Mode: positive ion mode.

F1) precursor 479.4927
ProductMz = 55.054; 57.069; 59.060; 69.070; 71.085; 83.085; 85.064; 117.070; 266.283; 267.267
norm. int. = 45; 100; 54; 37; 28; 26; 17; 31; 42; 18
ann = C4H7+; C4H9+; C2H7N2+; C5H9+; C5H11+; C6H11+; C5H9O+; C9H9+; C18H36N+; C18H35O+
Interpretation: Ion formula probably C31H63N2O+. Confidence 0.81. Elutes at 16.0 min.

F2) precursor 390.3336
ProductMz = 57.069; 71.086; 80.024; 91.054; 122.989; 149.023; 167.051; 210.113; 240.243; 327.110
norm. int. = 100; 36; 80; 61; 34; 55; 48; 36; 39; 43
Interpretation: Ion formula probably C23H45NNaO2+. This ion alone may not settle the call. Elutes at 16.0 min.

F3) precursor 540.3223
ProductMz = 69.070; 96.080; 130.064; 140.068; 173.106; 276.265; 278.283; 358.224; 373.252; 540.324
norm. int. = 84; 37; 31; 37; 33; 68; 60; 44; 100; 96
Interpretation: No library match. No confident formula. By mass alone: 96.080 C6H10N+, 69.070 C5H9+. Elutes at 16.0 min.

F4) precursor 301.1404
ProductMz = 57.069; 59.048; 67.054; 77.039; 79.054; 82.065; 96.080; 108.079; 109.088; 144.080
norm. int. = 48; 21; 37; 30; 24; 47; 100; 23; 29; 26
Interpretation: Ion formula probably C16H22NaO4+. A better scan would help confirm this. Some main peaks are unassigned, so the spectrum may be mixed. Elutes at 16.1 min.

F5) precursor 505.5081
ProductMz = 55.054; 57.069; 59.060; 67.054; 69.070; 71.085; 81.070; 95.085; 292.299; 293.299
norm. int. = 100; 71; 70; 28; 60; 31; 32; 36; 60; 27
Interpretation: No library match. Candidate ion formulas, none certain: C33H65N2O+ (83% of fragment height). By mass alone: 95.085 C7H11+, 81.070 C6H9+, 71.085 C5H11+, 69.070 C5H9+, 67.054 C5H7+, 59.060 C2H7N2+, 57.069 C4H9+, 55.054 C4H7+. Elutes at 16.1 min.

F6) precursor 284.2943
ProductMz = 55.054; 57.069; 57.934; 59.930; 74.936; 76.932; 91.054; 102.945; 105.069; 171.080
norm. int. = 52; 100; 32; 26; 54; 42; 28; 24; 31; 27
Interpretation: Ion formula probably C18H38NO+. Some main peaks are unassigned, so the spectrum may be mixed. Elutes at 16.2 min.

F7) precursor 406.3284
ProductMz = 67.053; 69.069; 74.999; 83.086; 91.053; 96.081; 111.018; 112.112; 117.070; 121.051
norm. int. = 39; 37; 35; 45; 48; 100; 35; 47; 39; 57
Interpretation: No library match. No confident formula. By mass alone: 117.070 C9H9+, 112.112 C7H14N+, 111.018 C4H3N2O2+, 96.081 C6H10N+, 83.086 C6H11+. Elutes at 16.2 min.

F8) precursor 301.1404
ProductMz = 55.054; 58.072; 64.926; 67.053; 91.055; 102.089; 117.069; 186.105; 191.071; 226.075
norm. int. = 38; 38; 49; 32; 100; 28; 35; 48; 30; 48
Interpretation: Ion formula probably C16H22NaO4+. Some main peaks are unassigned, so the spectrum may be mixed. Elutes at 16.2 min.

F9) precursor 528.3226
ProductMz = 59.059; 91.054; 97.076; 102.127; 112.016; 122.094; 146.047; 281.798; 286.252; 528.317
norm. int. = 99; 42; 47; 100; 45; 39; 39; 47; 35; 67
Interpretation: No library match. No confident formula. By mass alone: 102.127 C6H16N+, 97.076 C5H9N2+, 91.054 C7H7+. Elutes at 16.3 min.

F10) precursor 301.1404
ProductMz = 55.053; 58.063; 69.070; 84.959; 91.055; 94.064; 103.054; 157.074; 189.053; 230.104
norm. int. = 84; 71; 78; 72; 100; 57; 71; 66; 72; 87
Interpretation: Ion formula probably C16H22NaO4+. Some main peaks are unassigned, so the spectrum may be mixed. Elutes at 16.3 min.

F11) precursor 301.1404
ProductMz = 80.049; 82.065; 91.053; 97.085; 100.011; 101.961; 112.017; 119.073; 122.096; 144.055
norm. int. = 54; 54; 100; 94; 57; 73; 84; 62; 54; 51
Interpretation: Ion formula probably C16H22NaO4+. A better scan would help confirm this. Some main peaks are unassigned, so the spectrum may be mixed. Elutes at 16.5 min.

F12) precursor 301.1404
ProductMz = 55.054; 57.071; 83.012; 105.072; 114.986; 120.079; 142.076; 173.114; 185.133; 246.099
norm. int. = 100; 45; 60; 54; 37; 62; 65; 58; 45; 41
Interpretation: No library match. No confident formula. By mass alone: 55.054 C4H7+. Elutes at 16.6 min.

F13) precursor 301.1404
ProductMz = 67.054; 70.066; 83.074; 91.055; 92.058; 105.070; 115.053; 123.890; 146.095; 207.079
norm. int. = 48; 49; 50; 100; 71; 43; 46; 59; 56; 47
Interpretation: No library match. No confident formula. By mass alone: 115.053 C9H7+, 105.070 C8H9+, 67.054 C5H7+. Elutes at 16.6 min.

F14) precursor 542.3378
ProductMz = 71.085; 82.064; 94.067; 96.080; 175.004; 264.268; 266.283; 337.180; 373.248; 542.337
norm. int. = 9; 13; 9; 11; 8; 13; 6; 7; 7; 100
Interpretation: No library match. No confident formula. By mass alone: 96.080 C6H10N+, 71.085 C5H11+. Elutes at 16.7 min.

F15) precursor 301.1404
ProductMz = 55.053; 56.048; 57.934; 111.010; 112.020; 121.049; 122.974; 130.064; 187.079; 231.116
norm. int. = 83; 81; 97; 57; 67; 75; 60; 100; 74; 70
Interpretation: Ion formula probably C16H22NaO4+. A better scan would help confirm this. Some main peaks are unassigned, so the spectrum may be mixed. Elutes at 16.8 min.

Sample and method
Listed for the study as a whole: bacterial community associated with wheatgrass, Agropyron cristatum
MS platform: Agilent iFunnel 6550 Q-ToF LC/MS System
Study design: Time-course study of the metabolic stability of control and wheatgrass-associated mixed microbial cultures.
Run details: material: mixed microbial culture
Data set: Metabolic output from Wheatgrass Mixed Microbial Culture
Tags: stability, MMC
Repository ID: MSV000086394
